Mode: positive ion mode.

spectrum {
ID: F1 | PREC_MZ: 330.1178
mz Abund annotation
87.0997 9
104.0473 16
105.0587 11
111.0518 9
116.0710 33 C5H10NO2+
120.0803 14 C8H10N+
132.0437 100 C8H6NO+ (C7H10N4O3 lost)
133.0486 10
137.0464 30 C5H5N4O+ (C10H11NO3 lost)
165.1150 8
173.1251 15
185.1635 17
187.1448 11
216.1129 16 C12H14N3O+ (C3H2N2O3 lost)
217.0966 9 C12H13N2O2+ (C3H3N3O2 lost)
228.1596 8
244.1056 52
330.1180 43 C15H16N5O4+ precursor
}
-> Tentative composition C15H16N5O4+. A better scan would help confirm this. (p = 0.83). RT = 145 s

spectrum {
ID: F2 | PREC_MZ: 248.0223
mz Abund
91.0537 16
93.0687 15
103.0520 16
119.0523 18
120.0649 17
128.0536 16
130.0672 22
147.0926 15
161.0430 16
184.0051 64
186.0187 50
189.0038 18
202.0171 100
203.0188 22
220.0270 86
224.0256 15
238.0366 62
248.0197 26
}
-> Tentative composition C8H10NO6S+. RT = 153 s

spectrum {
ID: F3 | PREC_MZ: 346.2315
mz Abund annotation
81.9697 15
86.0961 18 C5H12N+
98.0608 15 C5H8NO+
98.9743 16
101.0698 20 C4H9N2O+
110.0720 19 C5H8N3+
117.0681 18
120.0810 26 C8H10N+
123.0447 22 C7H7O2+
134.0955 20 C9H12N+
142.1236 29 C8H16NO+
143.1174 22 C7H15N2O+
187.1426 100 C9H19N2O2+ (C7H13NO3 lost)
188.1456 16
204.0986 17 C7H14N3O4+ (C9H18O lost)
226.0296 16
245.1763 26 C13H25O4+ (C3H7N3O lost)
282.2065 15
}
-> Tentative composition C16H32N3O5+. A better scan would help confirm this. (p = 0.58). RT = 175 s.
Chance of each structure for C16H31N3O5 [M+H]+: Thr-Leu-Ile, CCC(C)C(NC(=O)C(CC(C)C)NC(=O)C(N)C(C)O)C(=O)O, p=0.11 | Thr-Leu-Leu, CC(C)CC(NC(=O)C(CC(C)C)NC(=O)C(N)C(C)O)C(=O)O, p=0.07 | Thr-Ile-Ile, CCC(C)C(NC(=O)C(NC(=O)C(N)C(C)O)C(C)CC)C(=O)O, p=0.06 | Thr-Ile-Leu, CCC(C)C(NC(=O)C(N)C(C)O)C(=O)NC(CC(C)C)C(=O)O, p=0.05 | other, p=0.71

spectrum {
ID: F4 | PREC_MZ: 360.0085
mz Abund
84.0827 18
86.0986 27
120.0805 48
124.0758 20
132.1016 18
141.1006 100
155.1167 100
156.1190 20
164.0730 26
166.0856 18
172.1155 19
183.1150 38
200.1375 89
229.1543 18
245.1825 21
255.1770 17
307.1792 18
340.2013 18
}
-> Low-mass fragments fit 120.0805 C8H10N+. Commonly read as 120.0805 (phenylalanine immonium), though other structures fit. No confident formula. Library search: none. RT = 177 s

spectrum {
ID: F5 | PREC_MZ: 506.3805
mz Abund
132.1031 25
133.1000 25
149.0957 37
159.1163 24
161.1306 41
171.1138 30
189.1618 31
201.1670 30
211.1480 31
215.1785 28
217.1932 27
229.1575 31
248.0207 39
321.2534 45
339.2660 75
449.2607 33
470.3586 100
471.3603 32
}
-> The ion is C30H52NO5+. A better scan would help confirm this. RT = 378 s

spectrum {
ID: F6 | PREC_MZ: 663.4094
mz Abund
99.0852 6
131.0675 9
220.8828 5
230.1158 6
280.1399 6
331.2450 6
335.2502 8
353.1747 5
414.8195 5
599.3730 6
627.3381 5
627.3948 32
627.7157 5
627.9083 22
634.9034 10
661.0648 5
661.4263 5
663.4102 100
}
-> No confident formula. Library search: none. RT = 467 s

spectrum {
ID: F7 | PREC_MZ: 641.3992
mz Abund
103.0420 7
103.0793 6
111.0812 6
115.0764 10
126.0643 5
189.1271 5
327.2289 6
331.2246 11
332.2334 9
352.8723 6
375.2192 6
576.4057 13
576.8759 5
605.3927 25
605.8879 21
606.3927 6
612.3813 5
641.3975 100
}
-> Low-mass fragments fit 115.0764 C6H11O2+, 111.0812 C7H11O+. No confident formula. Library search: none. RT = 469 s

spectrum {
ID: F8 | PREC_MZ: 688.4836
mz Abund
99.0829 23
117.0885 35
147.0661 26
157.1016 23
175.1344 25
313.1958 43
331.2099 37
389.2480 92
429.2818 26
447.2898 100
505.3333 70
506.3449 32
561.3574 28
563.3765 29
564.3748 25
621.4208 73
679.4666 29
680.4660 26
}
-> Low-mass fragments fit 157.1016 C12H13+. No confident formula. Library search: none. RT = 535 s

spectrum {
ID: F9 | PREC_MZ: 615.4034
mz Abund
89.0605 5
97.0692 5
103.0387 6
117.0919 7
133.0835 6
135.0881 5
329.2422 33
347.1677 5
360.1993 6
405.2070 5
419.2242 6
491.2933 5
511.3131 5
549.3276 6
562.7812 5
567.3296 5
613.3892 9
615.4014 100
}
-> Low-mass fragments fit 117.0919 C6H13O2+, 103.0387 C4H7O3+, 89.0605 C4H9O2+. No confident formula. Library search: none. RT = 541 s

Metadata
Species: Mus musculus
MS platform: maXis
Run details: material: feces; treatment: 3SL in drinking water; time: day of treatment: d7; method: C18 reverse phase, positive ESI LC-MS/MS; treatment stage: Treatment
Keywords: Metabolomics
Accession: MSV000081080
